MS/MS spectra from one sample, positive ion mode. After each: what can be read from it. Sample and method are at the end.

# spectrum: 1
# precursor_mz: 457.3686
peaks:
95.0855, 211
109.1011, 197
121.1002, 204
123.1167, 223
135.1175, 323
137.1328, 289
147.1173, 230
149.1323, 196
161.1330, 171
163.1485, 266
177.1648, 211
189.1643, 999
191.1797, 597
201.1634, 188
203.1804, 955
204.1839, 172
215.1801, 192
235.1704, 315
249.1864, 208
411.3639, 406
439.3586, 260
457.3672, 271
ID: [M+H]+ of C30H48O3; a weak lead is Oleanolic acid, CC1(C)CCC2(C(=O)O)CCC3(C)C(=CCC4C5(C)CCC(O)C(C)(C)C5CCC43C)C2C1 or something close to it. Class: Prenol lipids. (p = 0.66). Elutes at 6.7 min.
Annotated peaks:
- m/z 457.3672 C30H49O3+ precursor
- m/z 439.3586 C30H47O2+ (H2O lost)
- m/z 411.3639 C29H47O+ (CH2O2 lost)
- m/z 235.1704 C15H23O2+
- m/z 215.1801 C16H23+
- m/z 203.1804 C15H23+
- m/z 201.1634 C15H21+
- m/z 191.1797 C14H23+
- m/z 189.1643 C14H21+
- m/z 177.1648 C13H21+
- m/z 163.1485 C12H19+
- m/z 161.1330 C12H17+
- m/z 149.1323 C11H17+
- m/z 147.1173 C11H15+
- m/z 137.1328 C10H17+
- m/z 135.1175 C10H15+
- m/z 123.1167 C9H15+
- m/z 109.1011 C8H13+
- m/z 95.0855 C7H11+
Candidates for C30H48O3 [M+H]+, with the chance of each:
- Oleanolic acid, CC1(C)CCC2(C(=O)O)CCC3(C)C(=CCC4C5(C)CCC(O)C(C)(C)C5CCC43C)C2C1 0.20
- Ursolic acid, CC1CCC2(C(=O)O)CCC3(C)C(=CCC4C5(C)CCC(O)C(C)(C)C5CCC43C)C2C1C 0.12
- Katonic acid, CC1(C(=O)O)CCC2(C)CCC3(C)C(=CCC4C5(C)CCC(O)C(C)(C)C5CCC43C)C2C1 0.07
- Ursolic acid (Malol), CC1CC(C(=O)O)C2CCC3(C)C(=CCC4C5(C)CCC(O)C(C)(C)C5CCC43C)C2C1C 0.05
- Oleanolic Acid (Caryophyllin), CC1(C)CC(C(=O)O)C2CCC3(C)C(=CCC4C5(C)CCC(O)C(C)(C)C5CCC43C)C2C1 0.05
- other 0.51

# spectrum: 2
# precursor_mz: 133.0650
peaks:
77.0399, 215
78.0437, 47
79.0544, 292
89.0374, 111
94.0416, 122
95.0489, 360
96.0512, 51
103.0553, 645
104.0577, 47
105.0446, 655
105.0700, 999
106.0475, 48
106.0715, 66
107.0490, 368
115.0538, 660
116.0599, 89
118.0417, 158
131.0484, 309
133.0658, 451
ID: Composition C9H9O+; not identified further. This scan alone may not settle the call. (p = 0.98). Elutes at 5.7 min.
Annotated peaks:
- m/z 133.0658 C9H9O+ precursor
- m/z 118.0417 C8H6O+•
- m/z 115.0538 C9H7+ (H2O lost)
- m/z 107.0490 C7H7O+ (C2H2 lost)
- m/z 105.0700 C8H9+ (CO lost)
- m/z 103.0553 C8H7+ (CH2O lost)
- m/z 95.0489 C6H7O+ (C3H2 lost)
- m/z 94.0416 C6H6O+•
- m/z 79.0544 C6H7+ (C3H2O lost)

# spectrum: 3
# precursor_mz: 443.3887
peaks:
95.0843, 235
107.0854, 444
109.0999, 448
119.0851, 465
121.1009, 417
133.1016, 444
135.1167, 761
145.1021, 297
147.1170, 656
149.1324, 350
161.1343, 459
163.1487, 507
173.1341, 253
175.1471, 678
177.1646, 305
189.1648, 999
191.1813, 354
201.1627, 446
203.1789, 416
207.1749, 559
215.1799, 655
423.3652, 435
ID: Likely formula C30H50O2 ([M+H]+, ion C30H51O2+). Class: Prenol lipids. (p = 0.82). Elutes at 6.9 min.
Annotated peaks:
- m/z 215.1799 C16H23+
- m/z 207.1749 C14H23O+
- m/z 203.1789 C15H23+
- m/z 189.1648 C14H21+
- m/z 177.1646 C13H21+
- m/z 163.1487 C12H19+
- m/z 149.1324 C11H17+
- m/z 147.1170 C11H15+
- m/z 145.1021 C11H13+
- m/z 135.1167 C10H15+
- m/z 133.1016 C10H13+
- m/z 121.1009 C9H13+
- m/z 119.0851 C9H11+
- m/z 107.0854 C8H11+
Candidates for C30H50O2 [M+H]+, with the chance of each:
- Allobetulin, CC1(C)CCC23CCC4(C)C(CCC5C6(C)CCC(O)C(C)(C)C6CCC54C)C2C1OC3 0.09
- Uvaol, CC1CCC2(CO)CCC3(C)C(=CCC4C5(C)CCC(O)C(C)(C)C5CCC43C)C2C1C 0.09
- Betulin, C=C(C)C1CCC2(CO)CCC3(C)C(CCC4C5(C)CCC(O)C(C)(C)C5CCC43C)C12 0.08
- 3-epi-glochidiol, C=C(C)C1CCC2(C)CCC3(C)C(CCC4C5(C)C(O)CC(O)C(C)(C)C5CCC43C)C12 0.08
- Sophoradiol, CC1(C)CC(O)C2(C)CCC3(C)C(=CCC4C5(C)CCC(O)C(C)(C)C5CCC43C)C2C1 0.04
- other 0.62

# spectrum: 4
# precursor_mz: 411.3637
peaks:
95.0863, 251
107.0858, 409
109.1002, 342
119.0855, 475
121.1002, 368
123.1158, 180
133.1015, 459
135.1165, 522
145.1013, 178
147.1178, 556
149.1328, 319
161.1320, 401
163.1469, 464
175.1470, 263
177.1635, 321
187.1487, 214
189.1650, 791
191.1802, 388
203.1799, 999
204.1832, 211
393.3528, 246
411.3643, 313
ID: Likely formula C29H46O ([M+H]+, ion C29H47O+). (p = 0.82). Elutes at 7.3 min.
Annotated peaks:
- m/z 411.3643 C29H47O+ precursor
- m/z 393.3528 C29H45+ (H2O lost)
- m/z 203.1799 C15H23+
- m/z 191.1802 C14H23+
- m/z 189.1650 C14H21+
- m/z 187.1487 C14H19+
- m/z 177.1635 C13H21+
- m/z 161.1320 C12H17+
- m/z 149.1328 C11H17+
- m/z 147.1178 C11H15+
- m/z 145.1013 C11H13+
- m/z 135.1165 C10H15+
- m/z 133.1015 C10H13+
- m/z 119.0855 C9H11+
- m/z 107.0858 C8H11+
- m/z 95.0863 C7H11+
Candidates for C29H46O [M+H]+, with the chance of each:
- CC1(C)CCC2CCC3(C)C(=CCC4C5(C)CCC(=O)C(C)(C)C5CCC43C)C2C1 0.15
- CC1CCC2(C)CCC3(C)C(=CCC4C5(C)CCC(=O)C(C)C5CCC43C)C2C1C 0.03
- other 0.82

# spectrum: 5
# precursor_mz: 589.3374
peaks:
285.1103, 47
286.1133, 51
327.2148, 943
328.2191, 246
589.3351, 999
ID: [M+Na]+ of C31H50O9; a weak lead is CC1(CO)C2CC3(C(C=O)CCC13)C(OC(=O)CCCCCCCC(O)C(O)CCCCCCO)C=C2C(=O)O or something close to it. (p = 0.55). Elutes at 5.5 min.
Annotated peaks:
- m/z 589.3351 C31H50NaO9+ precursor
- m/z 327.2148 C16H32NaO5+
- m/z 285.1103 C15H18NaO4+
Candidates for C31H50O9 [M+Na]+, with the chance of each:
- CC1(CO)C2CC3(C(C=O)CCC13)C(OC(=O)CCCCCCCC(O)C(O)CCCCCCO)C=C2C(=O)O 0.55
- other 0.45

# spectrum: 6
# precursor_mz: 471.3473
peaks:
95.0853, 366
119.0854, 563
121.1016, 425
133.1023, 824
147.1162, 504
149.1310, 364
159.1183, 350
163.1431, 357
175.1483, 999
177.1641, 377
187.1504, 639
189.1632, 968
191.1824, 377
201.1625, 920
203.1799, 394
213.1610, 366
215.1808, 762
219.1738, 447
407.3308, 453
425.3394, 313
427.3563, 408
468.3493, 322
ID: Likely formula C30H46O4 ([M+H]+, ion C30H47O4+). Elutes at 7.9 min.

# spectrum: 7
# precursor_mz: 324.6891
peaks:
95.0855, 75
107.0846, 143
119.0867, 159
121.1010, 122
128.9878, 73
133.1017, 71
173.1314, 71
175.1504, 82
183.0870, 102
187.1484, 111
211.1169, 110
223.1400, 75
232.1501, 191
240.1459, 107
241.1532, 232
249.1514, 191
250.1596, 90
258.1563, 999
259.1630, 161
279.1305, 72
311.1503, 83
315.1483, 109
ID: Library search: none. Formula: undetermined. Fragments with one fitting formula: 121.1010 C9H13+, 95.0855 C7H11+. Elutes at 6.9 min.

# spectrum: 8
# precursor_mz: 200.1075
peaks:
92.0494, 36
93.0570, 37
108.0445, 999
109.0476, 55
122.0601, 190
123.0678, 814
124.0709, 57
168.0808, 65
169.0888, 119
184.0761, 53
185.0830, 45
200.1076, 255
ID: [M+H]+ of C13H13NO; best candidate, uncertain: 4-methoxy-N-phenylaniline, COc1ccc(Nc2ccccc2)cc1. Class: Phenol ethers. (p = 0.67). Elutes at 6.3 min.
Annotated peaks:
- m/z 200.1076 C13H14NO+ precursor
- m/z 184.0761 C12H10NO+ (CH4 lost)
- m/z 169.0888 C12H11N+•
- m/z 168.0808 C12H10N+ (CH4O lost)
- m/z 123.0678 C7H9NO+•
- m/z 122.0601 C7H8NO+ (C6H6 lost)
- m/z 108.0445 C6H6NO+ (C7H8 lost)
Candidates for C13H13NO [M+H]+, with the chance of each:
- 4-methoxy-N-phenylaniline, COc1ccc(Nc2ccccc2)cc1 0.67
- other 0.33

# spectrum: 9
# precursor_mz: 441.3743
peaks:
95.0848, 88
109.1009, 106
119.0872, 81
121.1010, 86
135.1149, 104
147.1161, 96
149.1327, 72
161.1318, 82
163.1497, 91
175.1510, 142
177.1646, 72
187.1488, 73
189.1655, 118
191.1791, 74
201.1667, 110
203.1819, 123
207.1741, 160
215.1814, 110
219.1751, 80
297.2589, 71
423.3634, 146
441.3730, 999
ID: Composition C30H49O2+; not identified further. Elutes at 7.2 min.

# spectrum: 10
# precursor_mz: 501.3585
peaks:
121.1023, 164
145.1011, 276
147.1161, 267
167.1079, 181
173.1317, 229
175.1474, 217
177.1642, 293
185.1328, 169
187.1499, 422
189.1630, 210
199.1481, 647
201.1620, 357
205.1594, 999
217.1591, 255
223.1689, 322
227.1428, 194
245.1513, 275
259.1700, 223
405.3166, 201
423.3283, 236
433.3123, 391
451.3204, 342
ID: Likely formula C31H48O5 ([M+H]+, ion C31H49O5+). (p = 0.82). Elutes at 6.6 min.
Annotated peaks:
- m/z 451.3204 C30H43O3+ (CH6O2 lost)
- m/z 405.3166 C29H41O+ (C2H8O4 lost)
- m/z 259.1700 C17H23O2+
- m/z 227.1428 C16H19O+
- m/z 223.1689 C14H23O2+
- m/z 217.1591 C15H21O+
- m/z 205.1594 C14H21O+
- m/z 199.1481 C15H19+
- m/z 189.1630 C14H21+
- m/z 185.1328 C14H17+
- m/z 177.1642 C13H21+
- m/z 175.1474 C13H19+
- m/z 147.1161 C11H15+
- m/z 145.1011 C11H13+

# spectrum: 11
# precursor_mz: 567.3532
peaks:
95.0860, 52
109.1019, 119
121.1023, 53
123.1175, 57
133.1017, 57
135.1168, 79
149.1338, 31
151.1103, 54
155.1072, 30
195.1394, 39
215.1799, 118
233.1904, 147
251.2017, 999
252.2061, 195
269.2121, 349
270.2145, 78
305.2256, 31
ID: Best ion formula, uncertain: C31H51O9+. (p = 0.69). Elutes at 5.5 min.
Annotated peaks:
- m/z 269.2121 C16H29O3+
- m/z 251.2017 C16H27O2+
- m/z 233.1904 C16H25O+
- m/z 215.1799 C16H23+
- m/z 135.1168 C10H15+
- m/z 133.1017 C10H13+
- m/z 123.1175 C9H15+
- m/z 121.1023 C9H13+
- m/z 109.1019 C8H13+
- m/z 95.0860 C7H11+
Candidates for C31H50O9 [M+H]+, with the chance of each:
- CC1(CO)C2CC3(C(C=O)CCC13)C(OC(=O)CCCCCCCC(O)C(O)CCCCCCO)C=C2C(=O)O 0.18
- other 0.82

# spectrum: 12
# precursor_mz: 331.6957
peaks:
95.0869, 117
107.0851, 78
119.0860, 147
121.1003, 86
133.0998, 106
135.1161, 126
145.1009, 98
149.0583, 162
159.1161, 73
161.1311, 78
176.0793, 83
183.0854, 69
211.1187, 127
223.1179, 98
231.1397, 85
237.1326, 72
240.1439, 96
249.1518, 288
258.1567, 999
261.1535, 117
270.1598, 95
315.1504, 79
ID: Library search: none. Formula: undetermined. Fragments with one fitting formula: 119.0860 C9H11+. Elutes at 8.3 min.

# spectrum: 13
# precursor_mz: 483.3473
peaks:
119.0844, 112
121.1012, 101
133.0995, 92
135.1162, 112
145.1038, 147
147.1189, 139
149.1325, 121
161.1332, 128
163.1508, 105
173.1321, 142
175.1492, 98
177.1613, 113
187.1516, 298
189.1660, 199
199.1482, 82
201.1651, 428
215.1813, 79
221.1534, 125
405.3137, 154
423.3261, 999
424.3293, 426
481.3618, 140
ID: Composition C31H47O4+; not identified further. Elutes at 8.3 min.

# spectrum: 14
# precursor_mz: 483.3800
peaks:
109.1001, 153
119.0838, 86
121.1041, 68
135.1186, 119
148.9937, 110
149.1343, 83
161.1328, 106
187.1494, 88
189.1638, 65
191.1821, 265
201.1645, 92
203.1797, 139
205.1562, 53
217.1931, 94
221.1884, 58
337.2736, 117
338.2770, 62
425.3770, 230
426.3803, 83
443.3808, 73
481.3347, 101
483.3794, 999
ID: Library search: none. Formula: undetermined. Fragments with one fitting formula: 161.1328 C12H17+. Elutes at 7.4 min.

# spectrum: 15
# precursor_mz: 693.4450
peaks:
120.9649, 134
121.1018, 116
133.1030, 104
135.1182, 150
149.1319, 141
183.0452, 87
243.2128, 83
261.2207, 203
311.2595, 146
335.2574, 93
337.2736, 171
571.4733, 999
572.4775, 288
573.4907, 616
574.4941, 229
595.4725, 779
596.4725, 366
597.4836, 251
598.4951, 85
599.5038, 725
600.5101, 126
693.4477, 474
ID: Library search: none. Formula: undetermined. Fragments with one fitting formula: 121.1018 C9H13+. Elutes at 9.2 min.

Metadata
Source given for the study: food metagenome
Mass spectrometer: maXis
Food category: food_source_plant
Material: Apple_raw
Setting: solid material, frozen
Extract: ethanol-water (19:1)
Method: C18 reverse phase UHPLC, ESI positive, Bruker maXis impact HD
Title: GFOP - Food - Beverage - Data set 1
Keywords: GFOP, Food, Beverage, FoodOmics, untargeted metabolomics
